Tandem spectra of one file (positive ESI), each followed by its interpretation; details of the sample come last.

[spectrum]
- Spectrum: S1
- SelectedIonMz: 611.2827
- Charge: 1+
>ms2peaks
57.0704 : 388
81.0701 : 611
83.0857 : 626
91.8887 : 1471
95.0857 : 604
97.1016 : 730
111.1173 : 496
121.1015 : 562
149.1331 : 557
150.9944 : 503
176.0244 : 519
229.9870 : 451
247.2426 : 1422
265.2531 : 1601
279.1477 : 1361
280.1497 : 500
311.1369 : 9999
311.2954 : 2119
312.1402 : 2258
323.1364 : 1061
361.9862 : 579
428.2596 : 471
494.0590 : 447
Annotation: Small ions: 149.1331 C11H17+, 121.1015 C9H13+, 97.1016 C7H13+, 95.0857 C7H11+, 83.0857 C6H11+, 81.0701 C6H9+. tR 7.5 min.

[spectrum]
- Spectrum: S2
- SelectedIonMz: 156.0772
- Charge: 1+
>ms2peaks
56.0500 : 588 "C3H6N+"
58.0656 : 939 "C3H8N+ loss of C3H2N2O2"
59.0608 : 781 "C2H7N2+ loss of C4H3NO2"
69.0451 : 4851 "C3H5N2+ loss of C3H5NO2"
70.0655 : 1783 "C4H8N+ loss of C2H2N2O2"
71.0607 : 503 "C3H7N2+ loss of C3H3NO2"
72.0811 : 1489 "C4H10N+ loss of C2N2O2"
83.0605 : 471 "C4H7N2+ loss of C2H3NO2"
84.0446 : 457 "C4H6NO+ loss of C2H4N2O"
85.0762 : 920 "C4H9N2+ loss of C2HNO2"
86.0602 : 483 "C4H8NO+ loss of C2H2N2O"
87.0554 : 1304 "C3H7N2O+ loss of C3H3NO"
87.0918 : 665
95.0857 : 457
97.0649 : 713
97.0761 : 1654 "C5H9N2+ loss of CHNO2"
98.0714 : 482 "C4H8N3+ loss of C2H2O2"
98.0964 : 983
110.0714 : 9999 "C5H8N3+ loss of CH2O2"
111.0747 : 712
111.0919 : 1731
112.0871 : 1544 "C5H10N3+ loss of CO2"
113.1074 : 955
114.0664 : 609 "C4H8N3O+ loss of C2H2O"
114.1028 : 2456
138.1030 : 1052
139.1232 : 864
140.1187 : 638
Annotation: Tentatively histidine, NC(Cc1c[nH]cn1)C(=O)O (C6H9N3O2, [M+H]+). tR 7.6 min.
Ranked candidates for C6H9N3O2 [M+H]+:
histidine, NC(Cc1c[nH]cn1)C(=O)O 0.63
something else 0.37

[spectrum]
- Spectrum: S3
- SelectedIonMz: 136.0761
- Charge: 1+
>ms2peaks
53.0633 : 419
55.0185 : 439 "C3H3O+ loss of C5H7N"
55.9349 : 1961
55.9674 : 387
59.0496 : 419 "C3H7O+ loss of C5H3N"
65.0060 : 540
72.9374 : 438
88.9685 : 992
90.9478 : 791
91.0542 : 9999 "C7H7+ loss of CH3NO"
92.8791 : 431
95.0855 : 796
96.0444 : 428 "C5H6NO+ loss of C3H4"
110.0604 : 923 "C6H8NO+ loss of C2H2"
114.9714 : 844
116.9375 : 437
119.0496 : 707 "C8H7O+ loss of NH3"
126.9555 : 468
128.9511 : 3545
136.0760 : 4438 "C8H10NO+ (precursor)"
Annotation: The ion is C8H10NO+. This scan alone may not settle the call. tR 9.8 min.

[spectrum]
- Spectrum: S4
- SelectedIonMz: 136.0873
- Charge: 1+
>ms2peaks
54.0344 : 790 "C3H4N+ loss of C4H6N2"
55.0296 : 734 "C2H3N2+ loss of C5H7N"
55.0422 : 948
56.0499 : 987 "C3H6N+ loss of C4H4N2"
68.0498 : 1957 "C4H6N+ loss of C3H4N2"
69.0451 : 1238 "C3H5N2+ loss of C4H5N"
70.0291 : 895
81.0449 : 378 "C4H5N2+ loss of C3H5N"
83.0605 : 558 "C4H7N2+ loss of C3H3N"
91.0542 : 578
93.0448 : 1064 "C5H5N2+ loss of C2H5N"
94.0525 : 648
94.0652 : 320
95.0604 : 5302 "C5H7N2+ loss of C2H3N"
96.0556 : 3130 "C4H6N3+ loss of C3H4"
96.0682 : 2951
97.0396 : 1249
97.0761 : 834 "C5H9N2+ loss of C2HN"
107.0856 : 647
108.0556 : 559 "C5H6N3+ loss of C2H4"
108.0682 : 497
109.0762 : 4011 "C6H9N2+ loss of HCN"
110.0714 : 1572 "C5H8N3+ loss of C2H2"
111.0554 : 8666
120.0559 : 592 "C6H6N3+ loss of CH4"
121.0762 : 472
134.0714 : 777
136.0873 : 9999 "C7H10N3+ (precursor)"
Annotation: The ion is C7H10N3+. tR 8.3 min.
